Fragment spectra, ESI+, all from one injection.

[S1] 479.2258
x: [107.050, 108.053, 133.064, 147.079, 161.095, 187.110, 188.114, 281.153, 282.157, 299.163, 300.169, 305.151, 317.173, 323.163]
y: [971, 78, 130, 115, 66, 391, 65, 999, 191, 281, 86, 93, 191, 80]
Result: [M+H]+ of C25H34O9; a weak lead is OCC1OC(OC(CCc2ccc(O)cc2)CC(O)CCc2ccc(O)cc2)C(O)C(O)C1O or something close to it. Class: Diarylheptanoids. (p = 0.52). RT = 189 s.
Annotated peaks: 107.050 C7H7O+; 133.064 C9H9O+; 147.079 C10H11O+; 161.095 C11H13O+; 187.110 C13H15O+; 281.153 C19H21O2+ (C6H14O7 lost); 299.163 C19H23O3+ (C6H12O6 lost); 317.173 C19H25O4+ (C6H10O5 lost)
Structure candidates for C25H34O9 [M+H]+, most likely first: OCC1OC(OC(CCc2ccc(O)cc2)CC(O)CCc2ccc(O)cc2)C(O)C(O)C1O: 32%; OCC1OC(OC(CCc2ccc(O)cc2)C(O)CCCc2ccc(O)cc2)C(O)C(O)C1O: 4%; none of these: 64%

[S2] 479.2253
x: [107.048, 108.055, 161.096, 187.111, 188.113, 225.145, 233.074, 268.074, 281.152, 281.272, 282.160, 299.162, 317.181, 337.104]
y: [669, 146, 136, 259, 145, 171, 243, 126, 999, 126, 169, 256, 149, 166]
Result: [M+H]+ of C25H34O9; a weak lead is OCC1OC(OC(CCc2ccc(O)cc2)CC(O)CCc2ccc(O)cc2)C(O)C(O)C1O or something close to it. This scan alone may not settle the call. (p = 0.51). RT = 190 s.
Annotated peaks: 107.048 C7H7O+; 161.096 C11H13O+; 187.111 C13H15O+; 281.152 C19H21O2+ (C6H14O7 lost); 299.162 C19H23O3+ (C6H12O6 lost)
Structure candidates for C25H34O9 [M+H]+, most likely first: OCC1OC(OC(CCc2ccc(O)cc2)CC(O)CCc2ccc(O)cc2)C(O)C(O)C1O: 29%; OCC1OC(OC(CCc2ccc(O)cc2)C(O)CCCc2ccc(O)cc2)C(O)C(O)C1O: 4%; none of these: 67%

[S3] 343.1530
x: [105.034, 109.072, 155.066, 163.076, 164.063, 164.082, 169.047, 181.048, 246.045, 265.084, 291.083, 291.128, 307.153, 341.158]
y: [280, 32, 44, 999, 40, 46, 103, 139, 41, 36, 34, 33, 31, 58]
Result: Tentatively Di(propylene glycol) dibenzoate, CC(COCC(C)OC(=O)c1ccccc1)OC(=O)c1ccccc1 (C20H22O5, [M+H]+). Class: Benzene and substituted derivatives. (p = 0.52). RT = 192 s.
Annotated peaks: 105.034 C7H5O+; 163.076 C10H11O2+ (C10H12O3 lost); 181.048 C9H9O4+ (C11H14O lost)
Structure candidates for C20H22O5 [M+H]+, most likely first: Di(propylene glycol) dibenzoate, CC(COCC(C)OC(=O)c1ccccc1)OC(=O)c1ccccc1: 52%; 2-(2-benzoyloxypropoxy)propyl benzoate, CC(COC(=O)c1ccccc1)OCC(C)OC(=O)c1ccccc1: 7%; 3-(3-benzoyloxypropoxy)propyl benzoate, O=C(OCCCOCCCOC(=O)c1ccccc1)c1ccccc1: 7%; none of these: 34%

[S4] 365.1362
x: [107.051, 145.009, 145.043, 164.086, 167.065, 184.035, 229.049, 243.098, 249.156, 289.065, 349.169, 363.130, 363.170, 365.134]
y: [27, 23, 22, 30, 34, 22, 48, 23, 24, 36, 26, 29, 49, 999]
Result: Ion formula C20H22NaO5+; adduct and structure open. This ion alone may not settle the call. RT = 193 s

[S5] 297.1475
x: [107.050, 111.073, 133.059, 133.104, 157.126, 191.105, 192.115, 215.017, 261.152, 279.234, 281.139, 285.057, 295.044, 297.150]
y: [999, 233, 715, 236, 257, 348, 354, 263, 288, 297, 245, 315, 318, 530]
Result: Best ion formula, uncertain: C19H21O3+. This scan alone may not settle the call. Some main peaks are unassigned, so the spectrum may be mixed. RT = 193 s

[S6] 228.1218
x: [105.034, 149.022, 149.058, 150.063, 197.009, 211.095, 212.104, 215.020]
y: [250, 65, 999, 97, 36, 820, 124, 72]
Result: Likely 2-(2-Hydroxyethoxy)ethyl benzoate, O=C(OCCOCCO)c1ccccc1 (C11H14O4, [M+NH4]+). Class: Benzene and substituted derivatives. (p = 0.78). RT = 195 s.
Annotated peaks: 105.034 C7H5O+ benzoyl; 149.058 C9H9O2+ (*CCOC(=O)c1ccccc1); 211.095 C11H15O4+ (NH3 lost)
Structure candidates for C11H14O4 [M+NH4]+, most likely first: 2-(2-Hydroxyethoxy)ethyl benzoate, O=C(OCCOCCO)c1ccccc1: 78%; none of these: 22%

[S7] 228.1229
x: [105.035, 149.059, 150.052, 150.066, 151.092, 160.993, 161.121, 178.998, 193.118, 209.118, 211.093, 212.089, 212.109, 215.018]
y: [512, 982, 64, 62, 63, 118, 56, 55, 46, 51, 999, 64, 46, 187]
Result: Ion formula C11H18NO4+; adduct and structure open. Class: Benzene and substituted derivatives. This scan alone may not settle the call. (p = 0.98). RT = 196 s.
Annotated peaks: 105.035 C7H5O+ (C4H13NO3 lost); 149.059 C9H9O2+ (C2H9NO2 lost); 212.089 C10H14NO4+ (CH4 lost)

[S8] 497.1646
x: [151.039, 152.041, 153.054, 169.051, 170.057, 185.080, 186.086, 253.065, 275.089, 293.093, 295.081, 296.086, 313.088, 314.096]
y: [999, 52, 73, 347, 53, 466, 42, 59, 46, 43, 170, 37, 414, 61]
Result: [M+H]+ of C23H28O12; a weak lead is COc1cc(C(=O)OCC2OC(Oc3cc(OC)c(OC)c(OC)c3)C(O)C(O)C2O)ccc1O or something close to it. Class: Tannins. (p = 0.50). RT = 198 s.
Annotated peaks: 151.039 C8H7O3+; 153.054 C8H9O3+; 169.051 C8H9O4+; 185.080 C9H13O4+; 275.089 C15H15O5+; 295.081 C14H15O7+; 313.088 C14H17O8+ (C9H12O4 lost)
Structure candidates for C23H28O12 [M+H]+, most likely first: COc1cc(C(=O)OCC2OC(Oc3cc(OC)c(OC)c(OC)c3)C(O)C(O)C2O)ccc1O: 50%; none of these: 50%

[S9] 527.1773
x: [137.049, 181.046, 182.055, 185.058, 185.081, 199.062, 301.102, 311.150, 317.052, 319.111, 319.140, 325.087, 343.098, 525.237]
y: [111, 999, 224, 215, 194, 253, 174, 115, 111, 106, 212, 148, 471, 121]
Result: Best ion formula, uncertain: C24H31O13+. This scan alone may not settle the call. Some main peaks are unassigned, so the spectrum may be mixed. RT = 198 s

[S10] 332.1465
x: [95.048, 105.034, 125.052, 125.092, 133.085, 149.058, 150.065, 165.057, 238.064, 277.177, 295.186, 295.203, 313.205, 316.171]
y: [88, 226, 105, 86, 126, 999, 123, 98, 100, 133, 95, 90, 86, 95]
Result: Likely Diethylene glycol dibenzoate, O=C(OCCOCCOC(=O)c1ccccc1)c1ccccc1 (C18H18O5, [M+NH4]+). This scan alone may not settle the call. (p = 0.79). RT = 201 s.
Annotated peaks: 95.048 C6H7O+; 105.034 C7H5O+ benzoyl; 149.058 C9H9O2+ (*CCOC(=O)c1ccccc1)
Structure candidates for C18H18O5 [M+NH4]+, most likely first: Diethylene glycol dibenzoate, O=C(OCCOCCOC(=O)c1ccccc1)c1ccccc1: 79%; none of these: 21%

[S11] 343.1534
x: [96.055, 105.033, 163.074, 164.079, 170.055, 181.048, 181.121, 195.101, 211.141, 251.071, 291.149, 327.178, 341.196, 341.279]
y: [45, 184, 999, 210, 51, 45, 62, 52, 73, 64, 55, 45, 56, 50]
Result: Tentatively Di(propylene glycol) dibenzoate, CC(COCC(C)OC(=O)c1ccccc1)OC(=O)c1ccccc1 (C20H22O5, [M+H]+). (p = 0.52). RT = 201 s.
Annotated peaks: 105.033 C7H5O+; 163.074 C10H11O2+ (C10H12O3 lost); 181.048 C9H9O4+ (C11H14O lost); 181.121 C11H17O2+ (C9H6O3 lost); 195.101 C11H15O3+ (C9H8O2 lost)
Structure candidates for C20H22O5 [M+H]+, most likely first: Di(propylene glycol) dibenzoate, CC(COCC(C)OC(=O)c1ccccc1)OC(=O)c1ccccc1: 52%; 2-(2-benzoyloxypropoxy)propyl benzoate, CC(COC(=O)c1ccccc1)OCC(C)OC(=O)c1ccccc1: 6%; none of these: 42%

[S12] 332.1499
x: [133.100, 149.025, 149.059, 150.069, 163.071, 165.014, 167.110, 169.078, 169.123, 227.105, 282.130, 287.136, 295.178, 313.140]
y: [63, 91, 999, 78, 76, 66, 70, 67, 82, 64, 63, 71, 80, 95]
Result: Best ion formula, uncertain: C18H22NO5+. (p = 0.60). RT = 201 s.
Annotated peaks: 133.100 C10H13+ (C8H9NO5 lost); 149.025 C8H5O3+ (C10H17NO2 lost); 149.059 C9H9O2+ (C9H13NO3 lost); 169.123 C10H17O2+ (C8H5NO3 lost); 227.105 C15H15O2+ (C3H7NO3 lost); 282.130 C14H20NO5+ (C4H2 lost)

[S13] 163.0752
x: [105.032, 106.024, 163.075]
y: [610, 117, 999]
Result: Ion formula C10H11O2+; adduct and structure open. This scan alone may not settle the call. (p = 0.94). RT = 202 s.
Annotated peaks: 105.032 C7H5O+ (C3H6O lost); 163.075 C10H11O2+ precursor
Structure candidates for C10H10O2 [M+H]+, most likely first: Benzoylacetone, CC(=O)CC(=O)c1ccccc1: 13%; Allyl benzoate, C=CCOC(=O)c1ccccc1: 4%; 3-methoxy-1-phenylprop-2-en-1-one, COC=CC(=O)c1ccccc1: 4%; none of these: 79%

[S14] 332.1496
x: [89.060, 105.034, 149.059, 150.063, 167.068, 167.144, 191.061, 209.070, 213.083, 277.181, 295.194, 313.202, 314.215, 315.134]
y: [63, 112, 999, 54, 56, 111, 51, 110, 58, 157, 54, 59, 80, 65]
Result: Best ion formula, uncertain: C18H22NO5+. (p = 0.58). RT = 203 s.
Annotated peaks: 105.034 C7H5O+; 149.059 C9H9O2+ (C9H13NO3 lost); 167.068 C9H11O3+ (C9H11NO2 lost)
Structure candidates for C18H18O5 [M+NH4]+, most likely first: Diethylene glycol dibenzoate, O=C(OCCOCCOC(=O)c1ccccc1)c1ccccc1: 14%; none of these: 86%

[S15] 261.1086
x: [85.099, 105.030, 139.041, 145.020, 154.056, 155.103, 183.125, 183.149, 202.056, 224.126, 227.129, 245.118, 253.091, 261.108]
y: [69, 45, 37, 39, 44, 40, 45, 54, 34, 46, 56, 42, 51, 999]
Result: Ion formula C13H18NaO4+; adduct and structure open. This ion alone may not settle the call. RT = 204 s

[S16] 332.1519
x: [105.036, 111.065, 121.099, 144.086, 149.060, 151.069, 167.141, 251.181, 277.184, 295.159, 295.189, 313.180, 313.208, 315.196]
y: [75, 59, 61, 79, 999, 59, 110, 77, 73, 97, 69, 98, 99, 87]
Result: Best ion formula, uncertain: C18H22NO5+. This scan alone may not settle the call. (p = 0.79). RT = 204 s.
Annotated peaks: 149.060 C9H9O2+ (C9H13NO3 lost)

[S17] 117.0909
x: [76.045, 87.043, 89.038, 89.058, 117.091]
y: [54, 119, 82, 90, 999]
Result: C6H13O2+; most likely C6H12O2 as [M+H]+. No structure assigned. (p = 0.80). RT = 206 s.
Annotated peaks: 87.043 C4H7O2+ (C2H6 lost); 89.058 C4H9O2+ (C2H4 lost); 117.091 C6H13O2+ precursor
Structure candidates for C6H12O2 [M+H]+, most likely first: 1-hydroperoxy-2-methylcyclopentane, CC1CCCC1OO: 28%; ethyl butanoate, CCCC(=O)OCC: 11%; Ethyl isobutyrate, CCOC(=O)C(C)C: 10%; none of these: 51%

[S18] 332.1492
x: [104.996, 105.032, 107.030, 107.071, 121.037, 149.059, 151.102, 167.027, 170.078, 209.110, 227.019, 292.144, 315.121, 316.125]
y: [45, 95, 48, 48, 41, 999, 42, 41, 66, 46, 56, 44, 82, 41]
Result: Best ion formula, uncertain: C18H22NO5+. (p = 0.84). RT = 206 s.
Annotated peaks: 105.032 C7H5O+; 107.071 C4H11O3+; 149.059 C9H9O2+ (C9H13NO3 lost); 315.121 C18H19O5+ (NH3 lost)

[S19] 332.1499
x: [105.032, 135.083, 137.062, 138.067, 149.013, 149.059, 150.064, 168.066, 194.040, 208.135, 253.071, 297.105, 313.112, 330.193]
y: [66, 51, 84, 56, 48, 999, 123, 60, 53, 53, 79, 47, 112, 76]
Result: Best ion formula, uncertain: C18H22NO5+. (p = 0.84). RT = 208 s.
Annotated peaks: 105.032 C7H5O+; 149.059 C9H9O2+ (C9H13NO3 lost); 168.066 C8H10NO3+ (C10H12O2 lost); 208.135 C12H18NO2+ (C6H4O3 lost)

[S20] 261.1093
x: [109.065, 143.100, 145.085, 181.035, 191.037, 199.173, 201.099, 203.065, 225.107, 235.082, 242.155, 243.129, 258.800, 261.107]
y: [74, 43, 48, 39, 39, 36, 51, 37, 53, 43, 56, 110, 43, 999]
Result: Best ion formula, uncertain: C13H18NaO4+. This ion alone may not settle the call. RT = 209 s

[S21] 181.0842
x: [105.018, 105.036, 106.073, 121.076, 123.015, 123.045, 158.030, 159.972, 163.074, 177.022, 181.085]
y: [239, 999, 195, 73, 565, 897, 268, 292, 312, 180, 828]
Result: Ion formula C10H13O3+; adduct and structure open. This scan alone may not settle the call. Some main peaks are unassigned, so the spectrum may be mixed. RT = 210 s

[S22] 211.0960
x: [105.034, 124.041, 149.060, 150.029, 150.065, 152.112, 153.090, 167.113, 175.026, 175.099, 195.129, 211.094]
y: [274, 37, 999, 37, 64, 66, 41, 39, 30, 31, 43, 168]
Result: Likely 2-(2-Hydroxyethoxy)ethyl benzoate, O=C(OCCOCCO)c1ccccc1 (C11H14O4, [M+H]+). Class: Benzene and substituted derivatives. This scan alone may not settle the call. (p = 0.76). RT = 211 s.
Annotated peaks: 105.034 C7H5O+ benzoyl; 149.060 C9H9O2+ (*CCOC(=O)c1ccccc1); 153.090 C9H13O2+ (C2H2O2 lost); 211.094 C11H15O4+ precursor
Structure candidates for C11H14O4 [M+H]+, most likely first: 2-(2-Hydroxyethoxy)ethyl benzoate, O=C(OCCOCCO)c1ccccc1: 76%; none of these: 24%

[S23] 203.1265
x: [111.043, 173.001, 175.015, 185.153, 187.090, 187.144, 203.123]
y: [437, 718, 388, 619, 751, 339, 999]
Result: Ion formula C10H19O4+; adduct and structure open. This scan alone may not settle the call. RT = 212 s

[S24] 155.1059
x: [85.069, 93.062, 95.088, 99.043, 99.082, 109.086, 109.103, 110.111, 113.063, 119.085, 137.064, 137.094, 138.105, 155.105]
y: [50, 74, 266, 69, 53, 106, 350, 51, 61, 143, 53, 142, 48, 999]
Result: C9H15O2+; most likely C9H14O2 as [M+H]+. No structure assigned. RT = 212 s

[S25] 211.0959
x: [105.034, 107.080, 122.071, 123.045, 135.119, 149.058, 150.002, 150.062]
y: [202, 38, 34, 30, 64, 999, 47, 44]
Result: Ion formula C11H15O4+; adduct and structure open. This scan alone may not settle the call. Some main peaks are unassigned, so the spectrum may be mixed. RT = 213 s

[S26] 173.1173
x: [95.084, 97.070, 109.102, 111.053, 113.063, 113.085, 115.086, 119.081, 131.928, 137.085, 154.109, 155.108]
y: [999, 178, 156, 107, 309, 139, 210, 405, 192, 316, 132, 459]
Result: C9H17O3+; most likely C9H16O3 as [M+H]+. No structure assigned. RT = 214 s

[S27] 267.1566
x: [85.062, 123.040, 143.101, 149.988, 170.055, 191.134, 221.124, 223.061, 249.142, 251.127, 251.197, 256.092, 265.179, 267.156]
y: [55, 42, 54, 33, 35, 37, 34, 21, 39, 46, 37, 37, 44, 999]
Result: Best ion formula, uncertain: C15H23O4+. This scan alone may not settle the call. RT = 214 s

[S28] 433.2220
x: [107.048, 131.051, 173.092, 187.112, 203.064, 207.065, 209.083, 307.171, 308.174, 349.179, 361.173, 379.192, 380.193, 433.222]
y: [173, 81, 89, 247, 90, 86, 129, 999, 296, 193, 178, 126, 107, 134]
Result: Best ion formula, uncertain: C24H33O7+. (p = 0.53). RT = 215 s.
Annotated peaks: 107.048 C7H7O+; 187.112 C13H15O+; 207.065 C11H11O4+; 209.083 C11H13O4+; 307.171 C21H23O2+ (C3H10O5 lost); 349.179 C23H25O3+ (CH8O4 lost); 379.192 C24H27O4+ (3 H2O lost); 433.222 C24H33O7+ precursor

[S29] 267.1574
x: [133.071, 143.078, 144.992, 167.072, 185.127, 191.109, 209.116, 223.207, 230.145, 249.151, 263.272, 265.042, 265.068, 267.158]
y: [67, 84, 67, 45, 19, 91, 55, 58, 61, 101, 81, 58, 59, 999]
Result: Best ion formula, uncertain: C15H23O4+. This scan alone may not settle the call. RT = 216 s

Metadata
Source given for the study: environmental samples
Acquired on: maXis
Sample metadata: material: soil swab near human cadaver; setting: temperate forest facility; treatment: cadaver decomposition; method: reverse phase C18, positive ESI, maXis II
Data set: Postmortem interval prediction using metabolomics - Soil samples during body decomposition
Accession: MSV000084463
